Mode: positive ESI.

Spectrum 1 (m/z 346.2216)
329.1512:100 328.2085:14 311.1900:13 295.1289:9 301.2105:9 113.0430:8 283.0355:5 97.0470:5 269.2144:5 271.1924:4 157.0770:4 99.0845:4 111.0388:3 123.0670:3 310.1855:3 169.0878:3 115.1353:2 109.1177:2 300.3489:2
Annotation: Composition C17H32NO6+; not identified further. This scan alone may not settle the call. Some main peaks are unassigned, so the spectrum may be mixed. Retention time: 1.9 min.

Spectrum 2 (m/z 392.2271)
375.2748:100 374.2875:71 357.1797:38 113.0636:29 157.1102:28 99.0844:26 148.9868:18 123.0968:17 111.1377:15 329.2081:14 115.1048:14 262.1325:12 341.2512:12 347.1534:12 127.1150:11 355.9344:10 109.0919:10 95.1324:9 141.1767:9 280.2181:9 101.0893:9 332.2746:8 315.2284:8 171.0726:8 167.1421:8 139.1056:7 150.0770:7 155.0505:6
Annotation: Ion formula probably C18H34NO8+. This scan alone may not settle the call. Some main peaks are unassigned, so the spectrum may be mixed. Retention time: 2.1 min.

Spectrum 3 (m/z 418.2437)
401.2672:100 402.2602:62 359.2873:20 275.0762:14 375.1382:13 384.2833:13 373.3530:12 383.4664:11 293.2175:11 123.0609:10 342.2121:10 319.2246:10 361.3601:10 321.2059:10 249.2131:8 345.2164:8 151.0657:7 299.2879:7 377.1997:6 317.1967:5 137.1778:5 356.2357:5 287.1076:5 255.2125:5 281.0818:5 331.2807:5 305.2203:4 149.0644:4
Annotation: Ion formula probably C20H36NO8+. This scan alone may not settle the call. Some main peaks are unassigned, so the spectrum may be mixed. Retention time: 2.0 min.

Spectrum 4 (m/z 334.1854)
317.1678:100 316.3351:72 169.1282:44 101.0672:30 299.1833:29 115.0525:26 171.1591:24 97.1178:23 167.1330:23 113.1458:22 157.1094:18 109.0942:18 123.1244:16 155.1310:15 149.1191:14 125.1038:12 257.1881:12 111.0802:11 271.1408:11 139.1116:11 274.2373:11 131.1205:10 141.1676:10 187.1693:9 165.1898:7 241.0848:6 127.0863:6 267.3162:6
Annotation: Fragments with one fitting formula: 139.1116 C9H15O+, 127.0863 C6H11N2O+, 111.0802 C7H11O+. Retention time: 1.8 min.

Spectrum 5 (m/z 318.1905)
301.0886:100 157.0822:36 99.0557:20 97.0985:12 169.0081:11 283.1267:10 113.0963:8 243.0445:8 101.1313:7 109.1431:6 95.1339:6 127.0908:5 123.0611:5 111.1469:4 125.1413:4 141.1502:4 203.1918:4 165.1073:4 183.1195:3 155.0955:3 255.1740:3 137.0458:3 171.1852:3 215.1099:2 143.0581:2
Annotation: Composition C15H28NO6+; not identified further. This scan alone may not settle the call. Some main peaks are unassigned, so the spectrum may be mixed. Retention time: 2.0 min.

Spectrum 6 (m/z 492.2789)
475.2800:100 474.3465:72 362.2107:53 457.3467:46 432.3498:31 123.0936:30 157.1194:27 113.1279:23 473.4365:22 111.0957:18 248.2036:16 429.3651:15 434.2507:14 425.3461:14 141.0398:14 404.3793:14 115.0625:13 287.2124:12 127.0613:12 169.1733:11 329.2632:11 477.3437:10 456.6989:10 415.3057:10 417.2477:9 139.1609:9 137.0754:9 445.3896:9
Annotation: Composition C23H42NO10+; not identified further. This scan alone may not settle the call. Some main peaks are unassigned, so the spectrum may be mixed. Retention time: 2.1 min.

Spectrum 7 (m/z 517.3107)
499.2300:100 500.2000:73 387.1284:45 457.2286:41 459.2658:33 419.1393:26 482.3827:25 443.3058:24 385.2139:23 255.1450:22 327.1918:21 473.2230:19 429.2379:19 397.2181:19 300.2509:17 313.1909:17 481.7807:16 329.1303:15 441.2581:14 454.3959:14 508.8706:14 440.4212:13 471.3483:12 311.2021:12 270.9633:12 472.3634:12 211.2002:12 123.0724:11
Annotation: Ion formula probably C25H45N2O9+. This ion alone may not settle the call. Some main peaks are unassigned, so the spectrum may be mixed. Retention time: 2.1 min.

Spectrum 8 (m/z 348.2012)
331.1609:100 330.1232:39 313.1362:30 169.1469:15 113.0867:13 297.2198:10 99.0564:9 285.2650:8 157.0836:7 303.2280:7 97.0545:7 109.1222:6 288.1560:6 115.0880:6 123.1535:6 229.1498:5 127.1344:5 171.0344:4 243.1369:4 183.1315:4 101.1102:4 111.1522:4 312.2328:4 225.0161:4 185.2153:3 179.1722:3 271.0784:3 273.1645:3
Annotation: Ion formula probably C16H30NO7+. This scan alone may not settle the call. Retention time: 2.0 min.

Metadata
Instrument: LTQ Velos ETD
Method: LC-MS/MS lipidomics positive mode
Run type: pooled QC
Study: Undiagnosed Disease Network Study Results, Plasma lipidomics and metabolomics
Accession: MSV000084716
